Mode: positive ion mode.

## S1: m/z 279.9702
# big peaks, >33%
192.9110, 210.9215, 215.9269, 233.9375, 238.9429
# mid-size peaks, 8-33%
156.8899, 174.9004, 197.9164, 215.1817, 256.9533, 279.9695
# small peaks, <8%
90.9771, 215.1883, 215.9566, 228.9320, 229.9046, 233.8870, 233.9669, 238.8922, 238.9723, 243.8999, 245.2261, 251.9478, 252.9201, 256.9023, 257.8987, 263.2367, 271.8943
Likely inorganic or metal-containing ion. Confidence 0.80. RT 31.7 min.

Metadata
Species: Euploea core
MS platform: Q Exactive
Study design: Untargeted metabolomics of a gut segment (midgut, MG1) from the butterfly Euploea core.
Project: Euploeacore ECMG1gutsegment untargeted mzxml
